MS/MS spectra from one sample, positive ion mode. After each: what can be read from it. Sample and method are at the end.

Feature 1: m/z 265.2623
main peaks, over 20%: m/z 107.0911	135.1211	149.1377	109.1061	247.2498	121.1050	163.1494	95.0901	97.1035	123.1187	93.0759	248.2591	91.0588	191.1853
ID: By mass alone: 163.1494 C12H19+. Elutes at 10.4 min.

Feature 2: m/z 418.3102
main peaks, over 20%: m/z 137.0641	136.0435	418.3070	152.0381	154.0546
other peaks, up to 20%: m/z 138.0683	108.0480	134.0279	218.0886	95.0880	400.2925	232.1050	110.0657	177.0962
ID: No annotation. Elutes at 10.5 min.

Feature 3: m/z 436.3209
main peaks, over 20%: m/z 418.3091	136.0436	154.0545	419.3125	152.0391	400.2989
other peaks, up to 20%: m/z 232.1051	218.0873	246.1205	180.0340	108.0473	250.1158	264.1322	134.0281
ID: Precursor loses H2O to 418.3091, 2 H2O to 400.2989. Elutes at 10.5 min.

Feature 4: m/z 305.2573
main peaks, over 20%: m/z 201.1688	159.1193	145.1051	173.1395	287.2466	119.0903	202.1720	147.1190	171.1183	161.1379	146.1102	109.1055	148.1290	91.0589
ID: Precursor loses H2O to 287.2466. Elutes at 10.5 min.

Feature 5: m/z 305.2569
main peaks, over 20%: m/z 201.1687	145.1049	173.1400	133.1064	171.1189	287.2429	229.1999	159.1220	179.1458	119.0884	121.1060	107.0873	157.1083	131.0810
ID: By mass alone: 107.0873 C8H11+. Elutes at 10.5 min.

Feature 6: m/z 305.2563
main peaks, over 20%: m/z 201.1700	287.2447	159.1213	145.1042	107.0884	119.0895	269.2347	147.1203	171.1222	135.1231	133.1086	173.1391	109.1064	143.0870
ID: Precursor loses H2O to 287.2447, 2 H2O to 269.2347. Elutes at 10.6 min.

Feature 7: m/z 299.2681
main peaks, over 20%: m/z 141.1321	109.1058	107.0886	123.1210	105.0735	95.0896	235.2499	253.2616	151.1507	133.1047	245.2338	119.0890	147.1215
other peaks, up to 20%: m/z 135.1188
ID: Precursor loses CH2O2 to 253.2616. Elutes at 10.7 min.

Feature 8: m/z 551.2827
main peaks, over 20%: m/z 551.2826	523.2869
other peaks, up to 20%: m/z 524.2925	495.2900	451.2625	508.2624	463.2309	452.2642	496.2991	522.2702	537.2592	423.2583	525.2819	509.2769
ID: Precursor loses CO to 523.2869, C2H2O to 509.2769. Elutes at 10.9 min.

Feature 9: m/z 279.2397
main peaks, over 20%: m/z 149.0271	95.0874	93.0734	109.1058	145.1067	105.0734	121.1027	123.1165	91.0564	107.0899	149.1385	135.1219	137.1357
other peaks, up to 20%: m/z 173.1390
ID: By mass alone: 149.1385 C5H17N4O+. Elutes at 11.3 min.

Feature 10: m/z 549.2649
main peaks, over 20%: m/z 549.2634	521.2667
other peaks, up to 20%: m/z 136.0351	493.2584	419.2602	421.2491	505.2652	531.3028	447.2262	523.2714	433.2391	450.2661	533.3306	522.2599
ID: Precursor loses CO to 521.2667. Elutes at 11.6 min.

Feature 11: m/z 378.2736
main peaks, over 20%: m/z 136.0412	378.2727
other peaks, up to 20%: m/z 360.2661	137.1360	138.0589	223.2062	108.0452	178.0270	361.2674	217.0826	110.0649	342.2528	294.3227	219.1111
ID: Precursor loses H2O to 360.2661. Elutes at 11.7 min.

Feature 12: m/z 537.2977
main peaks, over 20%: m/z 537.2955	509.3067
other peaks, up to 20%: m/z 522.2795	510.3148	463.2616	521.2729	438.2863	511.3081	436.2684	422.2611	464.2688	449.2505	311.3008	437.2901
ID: Precursor loses CO to 509.3067. Elutes at 11.8 min.

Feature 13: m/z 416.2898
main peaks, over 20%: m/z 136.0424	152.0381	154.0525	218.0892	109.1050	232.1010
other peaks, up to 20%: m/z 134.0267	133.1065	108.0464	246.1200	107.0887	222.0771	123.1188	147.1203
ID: By mass alone: 123.1188 C9H15+. Elutes at 11.8 min.

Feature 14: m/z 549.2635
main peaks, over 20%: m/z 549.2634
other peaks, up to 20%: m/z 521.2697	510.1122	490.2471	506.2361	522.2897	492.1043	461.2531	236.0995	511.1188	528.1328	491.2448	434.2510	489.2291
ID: Precursor loses CO to 521.2697. Elutes at 11.8 min.

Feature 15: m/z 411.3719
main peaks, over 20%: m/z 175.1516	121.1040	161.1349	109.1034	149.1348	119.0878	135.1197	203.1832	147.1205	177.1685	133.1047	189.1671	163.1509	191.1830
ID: No confident match or formula. Elutes at 12.0 min.

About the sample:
Organism: Homo sapiens
Instrument: maXis
Study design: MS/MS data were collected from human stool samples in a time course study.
Material: stool
Method: maXis instrument, MS/MS
Study: Human Stool Study from Human Stool
Repository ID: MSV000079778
